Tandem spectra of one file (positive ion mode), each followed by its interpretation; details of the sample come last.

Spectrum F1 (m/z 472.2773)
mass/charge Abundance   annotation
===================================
355.2320    0.05
286.1755    0.54        C13H24N3O4+ (loss of C8H14N2O3)
286.0375    0.05
238.2420    0.06
197.1286    0.52        C10H17N2O2+
189.1228    0.07        C8H17N2O3+
186.1770    0.06
169.1336    0.78        C9H17N2O+
155.0821    0.06        C7H11N2O2+
139.9708    0.05
129.1022    0.10        C6H13N2O+
102.0546    0.06        C4H8NO2+
101.0712    0.06        C4H9N2O+
86.0965     0.09        C5H12N+
84.0812     0.08        C5H10N+
84.0450     0.06        C4H6NO+
72.0810     0.42        C4H10N+
70.0655     1.00        C4H8N+
Result: Ion C21H38N5O7+, likely [M+H]+ of C21H37N5O7; structure open. Likely class: Polypeptides. Confidence 0.83. It comes off at 52 s.

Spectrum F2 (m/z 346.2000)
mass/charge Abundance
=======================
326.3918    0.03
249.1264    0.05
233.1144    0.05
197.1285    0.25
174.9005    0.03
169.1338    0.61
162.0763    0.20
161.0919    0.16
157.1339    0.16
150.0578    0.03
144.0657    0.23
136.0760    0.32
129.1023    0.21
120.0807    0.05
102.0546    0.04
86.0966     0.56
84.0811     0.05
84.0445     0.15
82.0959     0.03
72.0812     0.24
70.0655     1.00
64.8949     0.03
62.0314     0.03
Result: Low-mass fragments fit 169.1338 C9H17N2O+, 157.1339 C8H17N2O+, 144.0657 C6H10NO3+, 136.0760 C8H10NO+, 129.1023 C6H13N2O+, 120.0807 C8H10N+, 86.0966 C5H12N+, 84.0811 C5H10N+, 84.0445 C4H6NO+, 72.0812 C4H10N+, 70.0655 C4H8N+. It comes off at 53 s.

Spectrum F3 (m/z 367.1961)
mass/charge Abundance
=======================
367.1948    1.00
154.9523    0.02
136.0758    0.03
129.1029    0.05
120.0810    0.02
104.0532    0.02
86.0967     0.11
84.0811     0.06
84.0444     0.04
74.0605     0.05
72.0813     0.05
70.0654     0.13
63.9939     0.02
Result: Low-mass fragments fit 136.0758 C8H10NO+, 129.1029 C6H13N2O+, 120.0810 C8H10N+, 86.0967 C5H12N+, 84.0811 C5H10N+, 84.0444 C4H6NO+, 74.0605 C3H8NO+, 72.0813 C4H10N+, 70.0654 C4H8N+. It comes off at 53 s.

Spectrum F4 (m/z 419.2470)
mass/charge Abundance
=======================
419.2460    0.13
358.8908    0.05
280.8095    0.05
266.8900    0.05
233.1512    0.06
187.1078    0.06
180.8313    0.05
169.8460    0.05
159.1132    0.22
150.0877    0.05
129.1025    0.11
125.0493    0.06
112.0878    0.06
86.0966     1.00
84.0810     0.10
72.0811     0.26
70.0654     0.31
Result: Low-mass fragments fit 159.1132 C7H15N2O2+, 129.1025 C6H13N2O+, 86.0966 C5H12N+, 84.0810 C5H10N+, 72.0811 C4H10N+, 70.0654 C4H8N+. It comes off at 55 s.

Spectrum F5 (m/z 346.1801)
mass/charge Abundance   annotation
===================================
346.1790    0.05        C15H28N3O4S+ precursor
249.1278    0.06        C10H21N2O3S+ (loss of C5H7NO)
233.1147    0.03
199.1804    0.02
197.1288    0.31        C10H17N2O2+ (loss of C5H11NO2S)
185.1293    0.05        C9H17N2O2+ (loss of C6H11NO2S)
170.1373    0.02
169.1338    0.68        C9H17N2O+ (loss of C6H11NO3S)
162.0762    0.13        C6H12NO4+ (loss of C9H16N2S)
161.0925    0.08        C6H13N2O3+ (loss of C9H15NOS)
157.1337    0.05        C8H17N2O+ (loss of C7H11NO3S)
150.0587    0.06        C5H12NO2S+ (loss of C10H16N2O2)
144.0654    0.10        C6H10NO3+
136.0762    0.11        C8H10NO+
129.1023    0.10        C6H13N2O+
120.0808    0.02
110.0717    0.02
102.0553    0.03
86.0965     0.30        C5H12N+
84.0811     0.06        C5H10N+
84.0445     0.06        C4H6NO+
72.0813     0.15        C4H10N+
70.0655     1.00        C4H8N+
Result: Likely Pro-Val-Met, CSCCC(NC(=O)C(NC(=O)C1CCCN1)C(C)C)C(=O)O or a close isomer (C15H27N3O4S, [M+H]+). Likely class: Carboxylic acids and derivatives. Confidence 0.72. It comes off at 55 s.
Structure candidates for C15H27N3O4S [M+H]+, most likely first: Pro-Val-Met, CSCCC(NC(=O)C(NC(=O)C1CCCN1)C(C)C)C(=O)O, p=72% | other, p=28%

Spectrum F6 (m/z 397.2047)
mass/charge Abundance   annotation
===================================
397.2054    1.00        C16H30N4NaO6+ precursor
353.1808    0.54
314.8148    0.07
296.1580    0.10        C12H23N3NaO4+ (loss of C4H7NO2)
249.1223    0.07        C11H18N2NaO3+ (loss of C5H12N2O3)
184.8825    0.07
183.0734    0.07
136.0759    0.27        C8H10NO+
129.1025    0.30        C6H13N2O+
121.0844    0.06
120.0811    0.31        C8H10N+
119.1267    0.06
110.0714    0.13        C5H8N3+
86.0967     0.75        C5H12N+
84.0809     0.14        C5H10N+
72.0811     0.65        C4H10N+
70.0655     0.41        C4H8N+
60.0449     0.08        C2H6NO+
59.0387     0.06
Result: Ion formula probably C16H30N4NaO6+. Confidence 0.62. It comes off at 56 s.

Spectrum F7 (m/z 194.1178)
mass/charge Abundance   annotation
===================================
194.1178    1.00        C11H16NO2+ precursor
188.9250    0.16
170.9154    0.05
136.0473    0.03
135.0442    0.72        C8H7O2+ (loss of C3H9N)
107.0492    0.03        C7H7O+ (loss of C4H9NO)
58.0656     0.20        C3H8N+ (loss of C8H8O2)
Result: Tentatively (4-carboxyphenyl)methyl-trimethylazanium, C[N+](C)(C)Cc1ccc(C(=O)O)cc1 or a related isomer (C11H16NO2, [M]+). Likely class: Benzene and substituted derivatives. Confidence 0.52. It comes off at 60 s.
Structure candidates for C11H16NO2 [M]+, most likely first: (4-carboxyphenyl)methyl-trimethylazanium, C[N+](C)(C)Cc1ccc(C(=O)O)cc1, p=43% | (3-carboxyphenyl)methyl-trimethylazanium, C[N+](C)(C)Cc1cccc(C(=O)O)c1, p=3% | other, p=54%

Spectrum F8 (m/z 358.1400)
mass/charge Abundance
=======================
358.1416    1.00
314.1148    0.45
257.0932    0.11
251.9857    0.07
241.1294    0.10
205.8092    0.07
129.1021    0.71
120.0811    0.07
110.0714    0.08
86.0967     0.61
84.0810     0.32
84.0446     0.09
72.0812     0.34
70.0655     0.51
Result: Tentative formulas, best first: C18H20N3O5+ (score 0.88, explains 86%). The first would be C18H19N3O5 as [M+H]+. Assuming C18H20N3O5+: main product ions: 314.1148 C16H16N3O4+, 257.0932 C14H13N2O3+, 129.1021 C6H13N2O+, 120.0811 C8H10N+, 110.0714 C5H8N3+, 86.0967 C5H12N+, 84.0810 C5H10N+, 84.0446 C4H6NO+, 72.0812 C4H10N+, 70.0655 C4H8N+. It comes off at 60 s.

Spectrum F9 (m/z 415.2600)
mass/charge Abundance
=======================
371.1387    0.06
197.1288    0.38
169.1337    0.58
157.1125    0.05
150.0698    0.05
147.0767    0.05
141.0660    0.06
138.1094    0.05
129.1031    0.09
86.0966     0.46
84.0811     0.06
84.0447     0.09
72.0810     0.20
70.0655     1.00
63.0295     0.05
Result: Tentative formulas, best first: C24H35N2O4+ (score 0.38, explains 81%). Low-mass fragments fit 169.1337 C9H17N2O+, 141.0660 C6H9N2O2+, 129.1031 C6H13N2O+, 86.0966 C5H12N+, 84.0811 C5H10N+, 84.0447 C4H6NO+, 72.0810 C4H10N+, 70.0655 C4H8N+. It comes off at 65 s.

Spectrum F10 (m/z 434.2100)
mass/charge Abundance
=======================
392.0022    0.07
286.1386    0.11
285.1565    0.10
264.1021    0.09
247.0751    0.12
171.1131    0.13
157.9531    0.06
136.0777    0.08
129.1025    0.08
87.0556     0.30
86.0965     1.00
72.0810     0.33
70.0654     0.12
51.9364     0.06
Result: Low-mass fragments fit 171.1131 C8H15N2O2+, 129.1025 C6H13N2O+, 87.0556 C3H7N2O+, 86.0965 C5H12N+, 72.0810 C4H10N+, 70.0654 C4H8N+. It comes off at 68 s.

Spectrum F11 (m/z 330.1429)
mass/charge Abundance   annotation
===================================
330.1427    1.00        C15H21N3NaO4+ precursor
300.2076    0.03
239.0866    0.05
129.1025    0.16        C6H13N2O+
86.0966     0.19        C5H12N+
84.0810     0.06        C5H10N+
84.0446     0.03        C4H6NO+
72.0811     0.07        C4H10N+
70.0654     0.18        C4H8N+
66.9446     0.03
63.8873     0.03
Result: Ion C15H21N3NaO4+, likely [M+Na]+ of C15H21N3O4; structure open. This ion alone may not settle the call. Confidence 0.87. It comes off at 71 s.

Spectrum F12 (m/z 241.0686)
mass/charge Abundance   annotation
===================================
241.0686    0.71        C9H14NaO6+ precursor
223.1197    0.04
194.9386    0.04
193.1752    0.04
181.0474    1.00        C7H10NaO4+ (loss of C2H4O2)
159.0657    0.40        C7H11O4+ (loss of C2H3NaO2)
86.0966     0.05
83.0607     0.05
83.0103     0.05        C2H4NaO2+ (loss of C7H10O4)
74.0984     0.03
70.9555     0.04
70.0656     0.09
57.0494     0.03
Result: Tentatively triacetin, CC(=O)OCC(COC(C)=O)OC(C)=O or a related isomer (C9H14O6, [M+Na]+). This scan alone may not settle the call. Confidence 0.59. It comes off at 72 s.
Structure candidates for C9H14O6 [M+Na]+, most likely first: triacetin, CC(=O)OCC(COC(C)=O)OC(C)=O, p=40% | dimethyl 3-acetyloxypentanedioate, COC(=O)CC(CC(=O)OC)OC(C)=O, p=5% | other, p=55%

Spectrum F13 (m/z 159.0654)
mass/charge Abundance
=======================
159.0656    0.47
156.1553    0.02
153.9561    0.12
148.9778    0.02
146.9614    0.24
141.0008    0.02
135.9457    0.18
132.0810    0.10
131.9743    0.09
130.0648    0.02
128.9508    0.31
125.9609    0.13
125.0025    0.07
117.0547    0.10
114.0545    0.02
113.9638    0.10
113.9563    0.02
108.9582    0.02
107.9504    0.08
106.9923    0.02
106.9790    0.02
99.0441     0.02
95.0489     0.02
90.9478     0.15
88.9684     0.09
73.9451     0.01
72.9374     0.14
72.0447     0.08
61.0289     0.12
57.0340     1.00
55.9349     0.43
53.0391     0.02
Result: Ion formula probably C7H11O4+. It comes off at 72 s.

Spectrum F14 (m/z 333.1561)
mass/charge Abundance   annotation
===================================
316.1294    0.22        C16H18N3O4+ (loss of NH3)
315.1452    1.00        C16H19N4O3+ (loss of H2O)
294.7866    0.05
270.1228    0.36        C15H16N3O2+ (loss of CH5NO2)
269.1401    0.08        C15H17N4O+ (loss of CH2O2 + H2O)
253.7560    0.05
205.0981    0.25        C11H13N2O2+ (loss of C5H8N2O2)
188.0710    0.75        C11H10NO2+ (loss of C5H11N3O2)
187.0863    0.09        C11H11N2O+ (loss of C5H10N2O3)
185.1667    0.05
170.0601    0.06        C11H8NO+ (loss of C5H13N3O3)
159.0923    0.05        C10H11N2+ (loss of C6H10N2O4)
153.0669    0.07        C7H9N2O2+ (loss of C9H12N2O2)
146.0601    0.17        C9H8NO+ (loss of C7H13N3O3)
132.0812    0.19        C9H10N+
130.0652    0.53        C9H8N+
129.1021    0.10        C6H13N2O+
120.0809    0.08        C8H10N+
101.0712    0.07        C4H9N2O+
86.0966     0.36        C5H12N+
84.0808     0.11        C5H10N+
84.0446     0.34        C4H6NO+
83.0606     0.66        C4H7N2+
72.0812     0.21        C4H10N+
70.0654     0.20        C4H8N+
69.9960     0.04
Result: Tentatively Glutaminyl-tryptophan, NC(=O)CCC(N)C(=O)NC(Cc1c[nH]c2ccccc12)C(=O)O or a related isomer (C16H20N4O4, [M+H]+). Likely class: Carboxylic acids and derivatives. Confidence 0.64. It comes off at 72 s.
Structure candidates for C16H20N4O4 [M+H]+, most likely first: Glutaminyl-tryptophan, NC(=O)CCC(N)C(=O)NC(Cc1c[nH]c2ccccc12)C(=O)O, p=64% | NC(=O)C(N)CCC(=O)NC(Cc1c[nH]c2ccccc12)C(=O)O, p=4% | other, p=32%

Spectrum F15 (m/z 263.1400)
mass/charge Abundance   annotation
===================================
263.1418    0.09        C14H19N2O3+ precursor
215.1437    0.04
205.0980    0.06        C11H13N2O2+ (loss of C3H6O)
200.0708    0.07        C12H10NO2+ (loss of C2H9NO)
188.0708    0.24        C11H10NO2+ (loss of C3H9NO)
175.0868    0.06        C10H11N2O+ (loss of C4H8O2)
150.0586    0.06
132.0814    0.06        C9H10N+ (loss of C5H9NO3)
120.0808    0.07        C8H10N+ (loss of C6H9NO3)
104.0531    0.57
91.0545     0.05        C7H7+ (loss of C7H12N2O3)
86.0966     0.94        C5H12N+ (loss of C9H7NO3)
85.0398     0.05        C3H5N2O+ (loss of C11H14O2)
84.0806     0.05        C5H10N+ (loss of C9H9NO3)
78.9846     0.03
70.0655     1.00        C4H8N+ (loss of C10H11NO3)
56.0500     0.25        C3H6N+
Result: Ion formula probably C14H19N2O3+. Possibly formed in the source. Confidence 0.87. It comes off at 74 s.

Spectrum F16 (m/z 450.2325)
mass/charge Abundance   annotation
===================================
450.2327    1.00        C19H33N5NaO6+ precursor
320.1232    0.10
270.1822    0.07
233.0911    0.07
223.1049    0.11
165.0275    0.07        C5H6N2NaO3+
160.8021    0.07
129.1033    0.08        C6H13N2O+
110.0717    0.06        C5H8N3+
93.9835     0.06
86.0970     0.06        C5H12N+
70.0656     0.09        C4H8N+
56.0331     0.05
Result: Ion formula probably C19H33N5NaO6+. This ion alone may not settle the call. Confidence 0.80. It comes off at 75 s.

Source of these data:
Species: Mus musculus
Mass spectrometer: Q Exactive
Extract: methanol-water (1:1)
Method: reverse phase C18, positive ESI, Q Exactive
Material: stomach
Study: ABX 3D Mouse Plates 1-16
Tags: 3DMouse
